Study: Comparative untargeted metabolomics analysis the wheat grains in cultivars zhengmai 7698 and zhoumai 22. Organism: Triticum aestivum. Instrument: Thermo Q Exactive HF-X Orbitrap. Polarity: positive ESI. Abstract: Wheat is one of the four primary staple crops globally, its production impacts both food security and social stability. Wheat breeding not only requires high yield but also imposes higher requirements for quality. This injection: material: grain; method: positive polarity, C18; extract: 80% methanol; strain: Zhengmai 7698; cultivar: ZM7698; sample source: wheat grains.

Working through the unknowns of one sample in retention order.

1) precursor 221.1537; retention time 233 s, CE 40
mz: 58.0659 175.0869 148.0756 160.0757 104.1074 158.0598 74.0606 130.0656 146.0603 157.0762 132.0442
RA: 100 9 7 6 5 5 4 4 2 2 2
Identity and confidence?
By mass alone: 58.0659 C3H8N+. Formula: undetermined. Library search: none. The spectrum may be mixed.

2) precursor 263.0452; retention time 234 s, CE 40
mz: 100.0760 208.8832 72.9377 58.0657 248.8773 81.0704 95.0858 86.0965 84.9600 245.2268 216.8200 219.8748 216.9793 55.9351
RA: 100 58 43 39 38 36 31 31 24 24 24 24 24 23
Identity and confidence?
By mass alone: 100.0760 C5H10NO+, 81.0704 C6H9+, 58.0657 C3H8N+. Formula: undetermined. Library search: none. The spectrum may be mixed.

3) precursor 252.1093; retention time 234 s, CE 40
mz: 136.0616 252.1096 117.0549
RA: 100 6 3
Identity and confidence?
Tentatively Deoxyadenosine, Nc1ncnc2c1ncn2C1CC(O)C(CO)O1 (C10H13N5O3, [M+H]+).
Candidates for C10H13N5O3 [M+H]+, with the chance of each: 56% Deoxyadenosine, Nc1ncnc2c1ncn2C1CC(O)C(CO)O1 | 5% 5'-deoxyadenosine, CC1OC(n2cnc3c(N)ncnc32)C(O)C1O | 39% something else
Peak formulas, by exact mass: 252.1096 C10H14N5O3+ (precursor) | 136.0616 C5H6N5+

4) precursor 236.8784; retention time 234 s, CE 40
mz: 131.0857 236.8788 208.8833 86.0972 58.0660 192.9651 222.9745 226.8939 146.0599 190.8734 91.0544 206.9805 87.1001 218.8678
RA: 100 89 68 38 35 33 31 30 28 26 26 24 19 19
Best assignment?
Neutral losses: CO to 208.8833. Formula: undetermined. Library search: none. The spectrum may be mixed.

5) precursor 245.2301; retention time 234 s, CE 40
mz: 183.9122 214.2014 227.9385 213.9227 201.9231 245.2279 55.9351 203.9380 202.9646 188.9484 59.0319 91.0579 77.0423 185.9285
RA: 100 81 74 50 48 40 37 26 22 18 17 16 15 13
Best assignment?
Formula: undetermined. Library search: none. The spectrum may be mixed.

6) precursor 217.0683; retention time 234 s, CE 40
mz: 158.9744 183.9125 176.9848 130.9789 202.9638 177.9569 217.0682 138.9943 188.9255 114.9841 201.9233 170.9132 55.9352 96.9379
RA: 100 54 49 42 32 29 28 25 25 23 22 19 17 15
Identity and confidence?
Reads as inorganic or metal-containing ion. The spectrum may be mixed.

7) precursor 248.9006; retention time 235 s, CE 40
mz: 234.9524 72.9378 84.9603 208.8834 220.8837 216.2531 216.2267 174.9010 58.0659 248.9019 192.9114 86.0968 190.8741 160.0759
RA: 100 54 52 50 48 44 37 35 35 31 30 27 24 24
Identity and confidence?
Reads as inorganic or metal-containing ion. The spectrum may be mixed.

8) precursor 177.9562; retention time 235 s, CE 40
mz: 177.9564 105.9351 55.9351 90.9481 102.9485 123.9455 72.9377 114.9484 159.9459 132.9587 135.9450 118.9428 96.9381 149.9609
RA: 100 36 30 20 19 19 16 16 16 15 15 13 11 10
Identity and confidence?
Reads as inorganic or metal-containing ion.

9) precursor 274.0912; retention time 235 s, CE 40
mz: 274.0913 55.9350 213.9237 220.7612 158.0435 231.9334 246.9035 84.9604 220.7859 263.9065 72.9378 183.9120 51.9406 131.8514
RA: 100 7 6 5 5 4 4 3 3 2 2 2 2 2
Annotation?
Ion formula C10H13N5NaO3+; adduct and structure open. This ion alone may not settle the call.

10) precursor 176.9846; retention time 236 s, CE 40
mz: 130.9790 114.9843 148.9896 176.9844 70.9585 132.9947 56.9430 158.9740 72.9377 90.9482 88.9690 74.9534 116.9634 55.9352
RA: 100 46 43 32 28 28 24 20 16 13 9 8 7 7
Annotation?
Reads as inorganic or metal-containing ion.

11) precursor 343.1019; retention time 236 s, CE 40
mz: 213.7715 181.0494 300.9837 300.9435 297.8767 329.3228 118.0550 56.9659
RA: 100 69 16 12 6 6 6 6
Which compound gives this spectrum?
Ion formula C15H19O9+; adduct and structure open. A better scan would help confirm this. Some main peaks are unassigned, so the spectrum may be mixed.

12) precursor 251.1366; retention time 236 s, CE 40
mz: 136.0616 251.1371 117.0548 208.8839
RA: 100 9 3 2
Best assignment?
Formula candidates: C11H20N2NaO3+ 0.10. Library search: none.

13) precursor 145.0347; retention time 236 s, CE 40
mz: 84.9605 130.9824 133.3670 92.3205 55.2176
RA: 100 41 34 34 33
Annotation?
Reads as inorganic or metal-containing ion. A better scan would help confirm this. The spectrum may be mixed.

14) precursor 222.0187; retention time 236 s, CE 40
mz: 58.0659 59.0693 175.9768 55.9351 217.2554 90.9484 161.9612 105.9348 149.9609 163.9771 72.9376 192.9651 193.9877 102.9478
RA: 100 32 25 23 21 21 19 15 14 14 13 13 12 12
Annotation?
Reads as inorganic or metal-containing ion. The spectrum may be mixed.

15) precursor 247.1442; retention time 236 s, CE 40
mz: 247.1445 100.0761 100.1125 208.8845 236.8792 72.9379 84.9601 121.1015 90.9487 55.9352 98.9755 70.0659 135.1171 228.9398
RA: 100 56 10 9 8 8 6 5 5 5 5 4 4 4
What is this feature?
By mass alone: 135.1171 C10H15+, 121.1015 C9H13+, 100.1125 C6H14N+, 100.0761 C5H10NO+, 70.0659 C4H8N+. Formula candidates: C14H19N2O2+ 0.28. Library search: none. The spectrum may be mixed.
